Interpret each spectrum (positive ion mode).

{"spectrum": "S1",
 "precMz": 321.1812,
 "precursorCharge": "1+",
 "peaks": [[55.0547, 30, "C4H7+"], [83.0493, 12, "C5H7O+"], [84.0808, 9, "C5H10N+"], [101.0598, 53, "C5H9O2+"], [122.0602, 10, "C7H8NO+ (C10H17NO3 lost)"], [124.0759, 11, "C7H10NO+ (C10H15NO3 lost)"], [136.0762, 14, "C8H10NO+ (C9H15NO3 lost)"], [138.0917, 27, "C8H12NO+ (C9H13NO3 lost)"], [150.0551, 17, "C8H8NO2+ (C9H17NO2 lost)"], [164.0705, 8, "C9H10NO2+ (C8H15NO2 lost)"], [180.1023, 11, "C10H14NO2+ (C7H11NO2 lost)"], [204.1386, 100, "C13H18NO+ (C4H7NO3 lost)"], [222.1490, 83, "C13H20NO2+ (C4H5NO2 lost)"], [223.1437, 9, "C12H19N2O2+ (C5H6O2 lost)"], [243.1493, 26, "C15H19N2O+ (C2H6O3 lost)"], [303.1705, 60, "C17H23N2O3+ (H2O lost)"], [304.1741, 15], [321.1808, 79, "C17H25N2O4+ (precursor)"]]}
Annotation: Best ion formula, uncertain: C17H25N2O4+. A better scan would help confirm this. RT 158 s.

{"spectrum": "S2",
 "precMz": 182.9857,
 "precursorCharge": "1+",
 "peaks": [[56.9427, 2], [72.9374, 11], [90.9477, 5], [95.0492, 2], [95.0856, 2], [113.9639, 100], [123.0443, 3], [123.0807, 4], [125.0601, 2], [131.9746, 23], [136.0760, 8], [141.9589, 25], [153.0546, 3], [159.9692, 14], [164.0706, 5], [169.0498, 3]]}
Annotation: Likely inorganic or metal-containing ion. RT 164 s.

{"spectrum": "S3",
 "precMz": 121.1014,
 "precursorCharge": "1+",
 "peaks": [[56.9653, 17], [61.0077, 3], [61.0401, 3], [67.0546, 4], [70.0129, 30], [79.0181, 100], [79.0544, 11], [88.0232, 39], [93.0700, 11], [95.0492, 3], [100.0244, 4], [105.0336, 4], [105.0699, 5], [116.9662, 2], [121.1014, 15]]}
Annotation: Composition C9H13+; not identified further. A better scan would help confirm this. Much of the strong signal is not assigned to this ion. RT 157 s.

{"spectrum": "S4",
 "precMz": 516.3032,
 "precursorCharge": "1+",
 "peaks": [[69.0340, 14, "C4H5O+"], [70.0656, 7], [73.0288, 9, "C3H5O2+"], [86.0967, 16], [87.0441, 51, "C4H7O2+"], [89.0598, 100, "C4H9O2+"], [99.0442, 52, "C5H7O2+"], [111.0441, 22, "C6H7O2+"], [116.0709, 8], [125.0602, 13, "C7H9O2+"], [133.0862, 64, "C6H13O3+"], [151.0969, 9, "C6H15O4+"], [155.0708, 20, "C8H11O3+"], [177.1122, 11, "C8H17O4+"], [195.1239, 8, "C8H19O5+"], [243.1235, 7, "C12H19O5+"], [411.2231, 7, "C18H35O10+ (C4H11NO2 lost)"], [499.2748, 14, "C22H43O12+ (NH3 lost)"]]}
Annotation: Best ion formula, uncertain: C22H46NO12+. RT 154 s.
Possible structures for C22H42O12 [M+NH4]+ (probability): OCCOCCOCCOCCOC1COC2C(OCCOCCOCCOCCO)COC12 (0.28); O=C(CCCCC(=O)OCCOCCOCCOCCO)OCCOCCOCCOCCO (0.06); OCCOCCOCCOCCOCCOC1COC2C(OCCOCCOCCO)COC12 (in silico) (0.03); other (0.63)

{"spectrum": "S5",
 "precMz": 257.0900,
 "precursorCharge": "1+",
 "peaks": [[70.0655, 4, "C4H8N+ (C8H6NNaO3 lost)"], [91.8880, 2], [98.0601, 2, "C5H8NO+ (C7H6NNaO2 lost)"], [99.0442, 2, "C5H7O2+ (C7H7N2NaO lost)"], [109.1012, 2, "C8H13+ (C4HN2NaO3 lost)"], [116.0709, 8, "C5H10NO2+ (C7H4NNaO lost)"], [123.0441, 2, "C7H7O2+ (C5H7N2NaO lost)"], [125.0964, 3, "C8H13O+ (C4HN2NaO2 lost)"], [133.1015, 2, "C10H13+ (C2HN2NaO3 lost)"], [153.0911, 2, "C9H13O2+ (C3HN2NaO lost)"], [165.0913, 2, "C10H13O2+ (C2HN2NaO lost)"], [167.0856, 2], [179.1069, 2], [181.0859, 2, "C10H13O3+ (C2HN2Na lost)"], [212.1285, 3], [238.1447, 3], [240.1595, 14], [257.0898, 100, "C12H14N2NaO3+ (precursor)"]]}
Annotation: Composition C12H14N2NaO3+; not identified further. This ion alone may not settle the call. RT 166 s.

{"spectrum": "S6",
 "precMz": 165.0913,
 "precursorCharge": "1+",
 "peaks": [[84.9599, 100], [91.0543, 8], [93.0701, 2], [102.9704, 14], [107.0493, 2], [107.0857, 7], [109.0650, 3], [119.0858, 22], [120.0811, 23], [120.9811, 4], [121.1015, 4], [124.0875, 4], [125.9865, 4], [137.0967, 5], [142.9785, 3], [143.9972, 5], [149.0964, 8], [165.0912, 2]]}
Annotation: Neutral losses: CH2O2 to 119.0858. By mass alone: 149.0964 C10H13O+, 137.0967 C9H13O+, 120.0811 C8H10N+, 119.0858 C9H11+, 107.0857 C8H11+, 91.0543 C7H7+. Often a marker: 120.0811 (phenylalanine immonium); isomers are possible. RT 160 s.

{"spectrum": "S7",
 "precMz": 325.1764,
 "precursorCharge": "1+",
 "peaks": [[55.0548, 3], [83.0857, 5, "C6H11+"], [126.0917, 8, "C7H12NO+ (C9H13NO4 lost)"], [136.0761, 12, "C8H10NO+ (C8H15NO4 lost)"], [164.0707, 100, "C9H10NO2+ (C7H15NO3 lost)"], [165.0742, 11], [182.0816, 52, "C9H12NO3+ (C7H13NO2 lost)"], [183.0850, 6]]}
Annotation: Best ion formula, uncertain: C16H25N2O5+. A better scan would help confirm this. RT 160 s.

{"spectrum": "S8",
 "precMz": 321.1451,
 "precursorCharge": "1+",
 "peaks": [[70.0655, 10, "C4H8N+"], [84.0810, 10, "C5H10N+"], [116.0709, 11, "C5H10NO2+"], [122.0603, 50, "C7H8NO+ (C9H13NO4 lost)"], [124.0761, 6, "C7H10NO+ (C9H11NO4 lost)"], [136.0761, 100, "C8H10NO+ (C8H11NO4 lost)"], [137.0795, 10], [138.0918, 8, "C8H12NO+ (C8H9NO4 lost)"], [150.0552, 80, "C8H8NO2+ (C8H13NO3 lost)"], [151.0586, 8], [164.0706, 19, "C9H10NO2+ (C7H11NO3 lost)"], [166.0865, 7, "C9H12NO2+ (C7H9NO3 lost)"], [168.0658, 15, "C8H10NO3+ (C8H11NO2 lost)"], [180.1021, 9, "C10H14NO2+ (C6H7NO3 lost)"], [182.0816, 18, "C9H12NO3+ (C7H9NO2 lost)"], [243.1135, 7, "C14H15N2O2+ (C2H6O3 lost)"], [243.1492, 9, "C15H19N2O+ (CH2O4 lost)"], [303.1706, 25]]}
Annotation: Best ion formula, uncertain: C16H21N2O5+. The call may need more than this one scan. RT 154 s.

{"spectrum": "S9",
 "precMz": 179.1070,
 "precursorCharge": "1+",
 "peaks": [[79.0546, 3], [80.0497, 6], [91.0543, 22, "C7H7+ (C4H8O2 lost)"], [93.0700, 3], [101.0598, 4], [105.0336, 5, "C7H5O+ (C4H10O lost)"], [105.0700, 5, "C8H9+ (C3H6O2 lost)"], [111.9686, 12], [117.0701, 5, "C9H9+ (C2H6O2 lost)"], [119.0858, 100, "C9H11+ (C2H4O2 lost)"], [120.0891, 11], [121.1013, 8, "C9H13+ (C2H2O2 lost)"], [133.1015, 30, "C10H13+ (CH2O2 lost)"], [137.0965, 11, "C9H13O+ (C2H2O lost)"], [139.9637, 4], [161.0962, 15, "C11H13O+ (H2O lost)"], [162.0995, 3], [179.1070, 23, "C11H15O2+ (precursor)"]]}
Annotation: Ion C11H15O2+, likely [M+H]+ of C11H14O2; structure open. RT 159 s.

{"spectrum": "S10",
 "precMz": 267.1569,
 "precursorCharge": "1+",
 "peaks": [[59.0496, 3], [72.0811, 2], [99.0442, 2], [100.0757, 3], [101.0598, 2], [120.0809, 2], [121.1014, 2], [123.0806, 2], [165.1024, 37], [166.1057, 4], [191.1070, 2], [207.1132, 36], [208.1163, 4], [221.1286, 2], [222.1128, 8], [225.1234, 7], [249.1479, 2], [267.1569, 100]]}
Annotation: Best ion formula, uncertain: C13H24NaO4+. A better scan would help confirm this. RT 163 s.

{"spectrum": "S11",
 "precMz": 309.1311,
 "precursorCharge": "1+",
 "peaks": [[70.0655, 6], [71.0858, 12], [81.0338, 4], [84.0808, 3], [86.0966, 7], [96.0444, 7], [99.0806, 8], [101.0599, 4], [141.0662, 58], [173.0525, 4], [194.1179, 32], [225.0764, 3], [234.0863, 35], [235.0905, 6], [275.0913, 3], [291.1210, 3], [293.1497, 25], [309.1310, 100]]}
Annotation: Tentative formulas, best first: C12H17N6O4+ (score 0.78, explains 78%). The first would be C12H16N6O4 as [M+H]+. Under C12H17N6O4+: assigned ions: 291.1210 C12H15N6O3+, 141.0662 C6H9N2O2+, 101.0599 C5H9O2+, 99.0806 C6H11O+, 96.0444 C5H6NO+, 86.0966 C5H12N+, 84.0808 C5H10N+, 81.0338 C5H5O+, 71.0858 C5H11+, 70.0655 C4H8N+. RT 157 s.

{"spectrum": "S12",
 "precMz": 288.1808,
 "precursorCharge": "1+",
 "peaks": [[81.0336, 23, "C5H5O+"], [84.0810, 16, "C5H10N+"], [90.9768, 19], [99.0443, 20, "C5H7O2+ (C9H19NO3 lost)"], [101.0599, 26, "C5H9O2+ (C9H17NO3 lost)"], [127.0756, 19, "C7H11O2+ (C7H15NO3 lost)"], [128.0709, 79, "C6H10NO2+ (C8H16O3 lost)"], [156.0657, 40, "C7H10NO3+ (C7H16O2 lost)"], [169.0860, 20, "C9H13O3+ (C5H13NO2 lost)"], [174.0765, 65, "C7H12NO4+ (C7H14O lost)"], [189.0551, 24], [207.1383, 31, "C13H19O2+ (CH7NO3 lost)"], [209.1544, 25, "C13H21O2+ (CH5NO3 lost)"], [229.0974, 100], [230.1047, 21], [243.1129, 20], [271.1078, 89], [288.1806, 32, "C14H26NO5+ (precursor)"]]}
Annotation: Composition C14H26NO5+; not identified further. A better scan would help confirm this. RT 160 s.
Possible structures for C14H25NO5 [M+H]+ (probability): CC(C)(C)OC(=O)N1CCCC(C(=O)OCCCO)C1 (in silico) (0.10); COCCOC(=O)C1CCCN(C(=O)OC(C)(C)C)C1 (in silico) (0.05); other (0.85)

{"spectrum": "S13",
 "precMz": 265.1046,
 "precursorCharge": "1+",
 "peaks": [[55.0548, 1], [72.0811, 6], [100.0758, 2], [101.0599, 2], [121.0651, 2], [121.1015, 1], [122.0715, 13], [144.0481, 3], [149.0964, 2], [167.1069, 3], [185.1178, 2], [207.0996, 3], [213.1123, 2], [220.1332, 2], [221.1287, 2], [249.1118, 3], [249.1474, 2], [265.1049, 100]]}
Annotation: Best ion formula, uncertain: C12H18NaO5+. A better scan would help confirm this. RT 158 s.

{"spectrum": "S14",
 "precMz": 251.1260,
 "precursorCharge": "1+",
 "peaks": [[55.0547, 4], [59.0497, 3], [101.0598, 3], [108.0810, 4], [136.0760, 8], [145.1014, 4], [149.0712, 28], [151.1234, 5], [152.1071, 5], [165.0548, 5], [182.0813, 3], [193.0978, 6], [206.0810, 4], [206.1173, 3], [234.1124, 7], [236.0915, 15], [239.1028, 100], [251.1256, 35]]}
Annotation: Best ion formula, uncertain: C12H20NaO4+. A better scan would help confirm this. Much of the strong signal is not assigned to this ion. RT 155 s.

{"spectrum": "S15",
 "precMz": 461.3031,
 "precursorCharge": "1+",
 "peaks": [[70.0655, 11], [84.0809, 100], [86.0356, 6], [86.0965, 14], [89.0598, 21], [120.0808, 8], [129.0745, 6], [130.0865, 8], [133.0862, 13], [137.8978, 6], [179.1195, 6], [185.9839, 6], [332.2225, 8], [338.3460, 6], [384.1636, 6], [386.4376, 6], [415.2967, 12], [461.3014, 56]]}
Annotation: By mass alone: 133.0862 C6H13O3+, 130.0865 C6H12NO2+, 120.0808 C8H10N+, 89.0598 C4H9O2+, 86.0965 C5H12N+, 84.0809 C5H10N+, 70.0655 C4H8N+. Often a marker: 89.0598 (polyethylene glycol unit), 84.0809 (lysine or pipecolate immonium); isomers are possible. RT 165 s.

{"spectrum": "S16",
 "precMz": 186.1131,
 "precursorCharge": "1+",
 "peaks": [[55.0548, 7, "C4H7+ (C5H9NO3 lost)"], [55.9349, 5], [81.0701, 6, "C6H9+ (C3H7NO3 lost)"], [83.0857, 15, "C6H11+ (C3H5NO3 lost)"], [85.0286, 4], [109.0650, 16, "C7H9O+ (C2H7NO2 lost)"], [111.0807, 10, "C7H11O+ (C2H5NO2 lost)"], [121.1015, 4], [123.0809, 6, "C8H11O+ (CH5NO2 lost)"], [125.0964, 10, "C8H13O+ (CH3NO2 lost)"], [126.0917, 100, "C7H12NO+ (C2H4O2 lost)"], [127.0949, 9], [138.0919, 7, "C8H12NO+ (CH4O2 lost)"], [153.0547, 5], [153.0914, 5], [163.9404, 7], [170.1175, 7], [186.1129, 37, "C9H16NO3+ (precursor)"]]}
Annotation: Best ion formula, uncertain: C9H16NO3+. A better scan would help confirm this. RT 157 s.

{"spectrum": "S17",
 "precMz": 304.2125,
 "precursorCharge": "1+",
 "peaks": [[59.0497, 19, "C3H7O+"], [73.0287, 14, "C3H5O2+"], [80.0547, 11], [89.0598, 52, "C4H9O2+"], [90.9769, 14], [91.8891, 10], [101.0599, 8, "C5H9O2+"], [124.0762, 16], [126.0920, 14], [133.0860, 24, "C6H13O3+ (C9H17NO2 lost)"], [136.0764, 13], [163.0391, 12], [164.0707, 62, "C9H10NO2+ (C6H20O3 lost)"], [180.1022, 100], [181.1051, 8], [182.0822, 13], [188.0714, 9], [207.1391, 8, "C13H19O2+ (C2H11NO3 lost)"]]}
Annotation: Best ion formula, uncertain: C15H30NO5+. This ion alone may not settle the call. RT 165 s.

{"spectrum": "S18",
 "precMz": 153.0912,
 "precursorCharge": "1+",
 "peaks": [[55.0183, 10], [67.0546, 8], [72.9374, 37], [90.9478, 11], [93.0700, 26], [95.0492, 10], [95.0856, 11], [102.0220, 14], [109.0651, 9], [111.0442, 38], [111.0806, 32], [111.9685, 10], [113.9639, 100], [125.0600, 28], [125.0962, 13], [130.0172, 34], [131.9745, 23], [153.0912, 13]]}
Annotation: Composition C9H13O2+; not identified further. Much of the strong signal is not assigned to this ion. RT 154 s.

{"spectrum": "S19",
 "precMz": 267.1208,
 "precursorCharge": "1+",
 "peaks": [[91.8889, 2], [93.0700, 2, "C7H9+ (C5H11NaO5 lost)"], [101.0599, 3, "C5H9O2+ (C7H11NaO3 lost)"], [119.0860, 2, "C9H11+ (C3H9NaO5 lost)"], [121.0650, 3, "C8H9O+ (C4H11NaO4 lost)"], [121.1015, 3, "C9H13+ (C3H7NaO5 lost)"], [122.0718, 2, "C8H10O+•"], [135.0808, 2, "C9H11O+ (C3H9NaO4 lost)"], [149.0963, 2, "C10H13O+ (C2H7NaO4 lost)"], [167.1067, 2, "C10H15O2+ (C2H5NaO3 lost)"], [179.1070, 2, "C11H15O2+ (CH5NaO3 lost)"], [185.1178, 3, "C10H17O3+ (C2H3NaO2 lost)"], [222.1128, 2], [248.1285, 3], [249.1109, 3, "C12H18NaO4+ (H2O lost)"], [249.1468, 4], [250.1075, 3], [267.1206, 100, "C12H20NaO5+ (precursor)"]]}
Annotation: Ion C12H20NaO5+, likely [M+Na]+ of C12H20O5; structure open. A better scan would help confirm this. RT 154 s.

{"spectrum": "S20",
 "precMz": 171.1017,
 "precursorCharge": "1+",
 "peaks": [[55.0548, 11, "C4H7+ (C5H8O3 lost)"], [67.0546, 12, "C5H7+ (C4H8O3 lost)"], [69.0702, 8, "C5H9+ (C4H6O3 lost)"], [72.0447, 8], [83.0857, 14, "C6H11+ (C3H4O3 lost)"], [89.0710, 14], [93.0699, 19, "C7H9+ (C2H6O3 lost)"], [100.1121, 100], [107.0856, 17, "C8H11+ (CH2O2 + H2O lost)"], [109.1014, 19, "C8H13+ (CH2O3 lost)"], [111.0806, 53, "C7H11O+ (C2H4O2 lost)"], [125.0964, 33, "C8H13O+ (CH2O2 lost)"], [130.9669, 16], [142.1468, 13], [143.1070, 10, "C8H15O2+ (CO lost)"], [148.9773, 24], [150.0143, 11], [153.0912, 17, "C9H13O2+ (H2O lost)"]]}
Annotation: Ion C9H15O3+, likely [M+H]+ of C9H14O3; structure open. RT 161 s.

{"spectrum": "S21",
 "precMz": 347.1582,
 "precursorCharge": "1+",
 "peaks": [[55.0547, 11, "C4H7+"], [70.0655, 14, "C4H8N+"], [72.0811, 9, "C4H10N+"], [84.0810, 14, "C5H10N+"], [86.0964, 8, "C5H12N+"], [91.8868, 9], [91.8893, 10], [98.0602, 10, "C5H8NO+"], [116.0707, 8, "C5H10NO2+"], [120.0808, 9, "C8H10N+"], [123.0445, 9, "C7H7O2+"], [126.0915, 10, "C7H12NO+"], [148.0739, 9, "C7H11NNaO+ (C9H13NO4 lost)"], [164.1069, 9, "C10H14NO+ (C6H10NNaO4 lost)"], [180.1020, 30, "C10H14NO2+ (C6H10NNaO3 lost)"], [204.0636, 37, "C9H11NNaO3+ (C7H13NO2 lost)"], [247.1440, 17, "C14H19N2O2+ (C2H5NaO3 lost)"], [347.1578, 100, "C16H24N2NaO5+ (precursor)"]]}
Annotation: Best ion formula, uncertain: C16H24N2NaO5+. This ion alone may not settle the call. RT 161 s.

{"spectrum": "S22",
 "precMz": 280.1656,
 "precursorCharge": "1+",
 "peaks": [[70.0654, 6, "C4H8N+"], [72.0811, 4, "C4H10N+"], [93.0698, 4, "C7H9+ (C7H13N3O3 lost)"], [101.0599, 8, "C5H9O2+ (C9H13N3O lost)"], [107.0493, 5, "C7H7O+ (C7H15N3O2 lost)"], [116.0707, 14, "C5H10NO2+ (C9H12N2O lost)"], [120.0811, 8, "C8H10N+ (C6H12N2O3 lost)"], [124.0759, 5, "C7H10NO+ (C7H12N2O2 lost)"], [126.0917, 4, "C7H12NO+ (C7H10N2O2 lost)"], [180.1387, 6, "C11H18NO+ (C3H4N2O2 lost)"], [191.0818, 7, "C10H11N2O2+ (C4H11NO lost)"], [217.0971, 11, "C12H13N2O2+ (C2H9NO lost)"], [235.1078, 100, "C12H15N2O3+ (C2H7N lost)"], [236.1120, 19], [245.1389, 10], [262.1435, 5], [263.0913, 4], [263.1264, 5]]}
Annotation: Best ion formula, uncertain: C14H22N3O3+. RT 166 s.

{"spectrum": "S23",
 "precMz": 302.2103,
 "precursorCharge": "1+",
 "peaks": [[69.0702, 3], [75.0556, 11, "C2H7N2O+"], [85.0286, 7, "C4H5O2+"], [86.0965, 45, "C5H12N+"], [87.0999, 4], [100.0756, 3], [112.0759, 7, "C6H10NO+ (C8H18N2O3 lost)"], [124.0760, 3], [127.0392, 2], [132.1023, 12, "C6H14NO2+ (C8H14N2O2 lost)"], [140.0711, 4], [143.1182, 100, "C7H15N2O+ (C7H13NO3 lost)"], [144.1212, 8], [145.0499, 4, "C6H9O4+ (C8H19N3 lost)"], [165.0549, 4], [171.1129, 19, "C8H15N2O2+ (C6H13NO2 lost)"], [266.1755, 5], [286.2016, 3]]}
Annotation: Best ion formula, uncertain: C14H28N3O4+. RT 153 s.

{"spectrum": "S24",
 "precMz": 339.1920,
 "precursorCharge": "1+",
 "peaks": [[55.0547, 5, "C4H7+"], [70.0655, 3], [81.0702, 3], [83.0857, 4], [84.0810, 3], [101.0599, 4], [116.0707, 4], [126.0916, 15, "C7H12NO+"], [136.0760, 5, "C8H10NO+"], [164.0707, 5, "C9H10NO2+ (C8H17NO3 lost)"], [175.1231, 4, "C11H15N2+ (C6H12O5 lost)"], [182.0816, 6, "C9H12NO3+ (C8H15NO2 lost)"], [194.1181, 5, "C11H16NO2+ (C6H11NO3 lost)"], [196.0974, 100, "C10H14NO3+ (C7H13NO2 lost)"], [197.0815, 21, "C10H13O4+ (C7H14N2O lost)"], [197.1006, 11], [221.1286, 9, "C12H17N2O2+ (C5H10O3 lost)"], [339.1920, 19, "C17H27N2O5+ (precursor)"]]}
Annotation: Best ion formula, uncertain: C17H27N2O5+. This ion alone may not settle the call. RT 158 s.

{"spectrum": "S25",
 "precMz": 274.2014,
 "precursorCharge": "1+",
 "peaks": [[55.0547, 7, "C4H7+"], [81.0700, 6, "C6H9+ (C8H19NO4 lost)"], [84.0808, 6, "C5H10N+ (C9H18O4 lost)"], [100.0759, 6, "C5H10NO+ (C9H18O3 lost)"], [101.0598, 11, "C5H9O2+ (C9H19NO2 lost)"], [112.0756, 5, "C6H10NO+ (C8H18O3 lost)"], [126.0917, 8, "C7H12NO+ (C7H16O3 lost)"], [159.0764, 5], [211.1328, 8, "C12H19O3+ (C2H9NO lost)"], [215.0701, 10], [221.1175, 5], [223.1331, 6], [228.1020, 6], [238.1799, 7, "C14H24NO2+ (2 H2O lost)"], [241.1437, 8], [251.9952, 6], [258.2061, 5], [274.2013, 100, "C14H28NO4+ (precursor)"]]}
Annotation: Best ion formula, uncertain: C14H28NO4+. RT 153 s.

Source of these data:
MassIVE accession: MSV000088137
